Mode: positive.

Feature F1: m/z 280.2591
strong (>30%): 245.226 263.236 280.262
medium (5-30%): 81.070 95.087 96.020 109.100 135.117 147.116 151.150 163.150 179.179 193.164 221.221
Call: No confident formula. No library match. It comes off at 8.2 min.

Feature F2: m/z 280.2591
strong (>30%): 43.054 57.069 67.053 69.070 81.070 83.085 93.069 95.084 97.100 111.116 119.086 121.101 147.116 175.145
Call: Fragments with one fitting formula: 69.070 C5H9+, 57.069 C4H9+, 43.054 C3H7+. No confident formula. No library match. It comes off at 8.2 min.

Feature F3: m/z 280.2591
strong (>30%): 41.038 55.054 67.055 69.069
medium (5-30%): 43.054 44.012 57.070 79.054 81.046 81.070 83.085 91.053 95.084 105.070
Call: Fragments with one fitting formula: 79.054 C6H7+, 69.069 C5H9+, 67.055 C5H7+, 57.070 C4H9+, 55.054 C4H7+, 43.054 C3H7+, 41.038 C3H5+. No confident formula. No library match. It comes off at 8.2 min.

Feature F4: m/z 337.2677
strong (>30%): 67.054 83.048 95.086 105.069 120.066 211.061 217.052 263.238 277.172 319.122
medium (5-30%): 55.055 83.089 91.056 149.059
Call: Fragments with one fitting formula: 120.066 C4H10NO3+, 105.069 C8H9+, 95.086 C7H11+, 67.054 C5H7+, 55.055 C4H7+. No confident formula. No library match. It comes off at 8.2 min.

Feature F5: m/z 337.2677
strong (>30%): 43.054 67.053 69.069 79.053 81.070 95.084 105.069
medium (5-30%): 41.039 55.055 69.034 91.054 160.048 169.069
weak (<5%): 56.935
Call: Fragments with one fitting formula: 105.069 C8H9+, 91.054 C7H7+, 81.070 C6H9+, 79.053 C6H7+, 69.069 C5H9+, 67.053 C5H7+, 55.055 C4H7+, 43.054 C3H7+, 41.039 C3H5+. Often a marker: 91.054 (benzyl or tropylium); isomers are possible. Formula candidates: C16H37N2O5+, score 0.14. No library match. It comes off at 8.2 min.

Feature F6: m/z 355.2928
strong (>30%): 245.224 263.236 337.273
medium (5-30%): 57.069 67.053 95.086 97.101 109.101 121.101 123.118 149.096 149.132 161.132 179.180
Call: Fragments with one fitting formula: 149.132 C11H17+, 121.101 C9H13+, 109.101 C8H13+, 97.101 C7H13+, 95.086 C7H11+, 57.069 C4H9+. No confident formula. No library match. It comes off at 8.3 min.

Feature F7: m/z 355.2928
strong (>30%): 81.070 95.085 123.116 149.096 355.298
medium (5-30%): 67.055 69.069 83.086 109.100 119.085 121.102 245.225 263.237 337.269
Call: Fragments with one fitting formula: 123.116 C9H15+, 121.102 C9H13+, 119.085 C9H11+, 109.100 C8H13+, 83.086 C6H11+, 81.070 C6H9+, 67.055 C5H7+. Formula candidates: C20H39N2O3+, score 0.25. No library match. It comes off at 8.3 min.

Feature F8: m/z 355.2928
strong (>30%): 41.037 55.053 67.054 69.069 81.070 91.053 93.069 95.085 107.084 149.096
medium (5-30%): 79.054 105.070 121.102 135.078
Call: Fragments with one fitting formula: 105.070 C8H9+, 95.085 C7H11+, 93.069 C7H9+, 91.053 C7H7+, 81.070 C6H9+, 79.054 C6H7+, 69.069 C5H9+, 67.054 C5H7+, 55.053 C4H7+. Often a marker: 91.053 (benzyl or tropylium); isomers are possible. Formula candidates: C20H39N2O3+, score 0.20. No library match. It comes off at 8.3 min.

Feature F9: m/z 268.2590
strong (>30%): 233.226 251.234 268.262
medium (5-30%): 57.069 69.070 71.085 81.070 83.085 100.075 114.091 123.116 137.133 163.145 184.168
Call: No confident formula. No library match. It comes off at 8.3 min.

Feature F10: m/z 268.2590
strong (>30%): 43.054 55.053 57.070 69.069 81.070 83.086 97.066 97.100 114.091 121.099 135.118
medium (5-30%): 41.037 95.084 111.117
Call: Fragments with one fitting formula: 57.070 C4H9+, 43.054 C3H7+. No confident formula. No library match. It comes off at 8.3 min.

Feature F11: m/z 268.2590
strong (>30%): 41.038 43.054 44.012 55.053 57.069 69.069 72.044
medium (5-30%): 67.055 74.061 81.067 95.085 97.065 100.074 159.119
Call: Fragments with one fitting formula: 67.055 C5H7+, 55.053 C4H7+, 43.054 C3H7+, 41.038 C3H5+. No confident formula. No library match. It comes off at 8.3 min.

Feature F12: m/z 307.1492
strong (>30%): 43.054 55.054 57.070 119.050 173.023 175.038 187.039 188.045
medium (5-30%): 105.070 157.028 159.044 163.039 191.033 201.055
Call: Fragments with one fitting formula: 105.070 C8H9+, 57.070 C4H9+, 55.054 C4H7+, 43.054 C3H7+. No confident formula. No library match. It comes off at 8.3 min.

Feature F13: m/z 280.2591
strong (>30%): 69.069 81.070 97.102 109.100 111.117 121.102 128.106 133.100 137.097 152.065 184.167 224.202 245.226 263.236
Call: Fragments with one fitting formula: 69.069 C5H9+. No confident formula. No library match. It comes off at 8.3 min.

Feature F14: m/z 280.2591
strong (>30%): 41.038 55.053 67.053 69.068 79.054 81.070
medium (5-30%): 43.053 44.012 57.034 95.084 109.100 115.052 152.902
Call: Fragments with one fitting formula: 79.054 C6H7+, 57.034 C3H5O+, 55.053 C4H7+, 41.038 C3H5+. No confident formula. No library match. It comes off at 8.3 min.

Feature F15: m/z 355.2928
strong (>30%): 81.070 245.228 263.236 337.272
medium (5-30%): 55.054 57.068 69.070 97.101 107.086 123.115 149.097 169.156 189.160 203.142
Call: Fragments with one fitting formula: 149.097 C10H13O+, 107.086 C8H11+, 97.101 C7H13+, 81.070 C6H9+, 69.070 C5H9+, 55.054 C4H7+. No confident formula. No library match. It comes off at 8.3 min.

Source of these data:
Organism: Penicillium atrosanguineum
MS platform: 6545 Q-TOF LC/MS
Preparation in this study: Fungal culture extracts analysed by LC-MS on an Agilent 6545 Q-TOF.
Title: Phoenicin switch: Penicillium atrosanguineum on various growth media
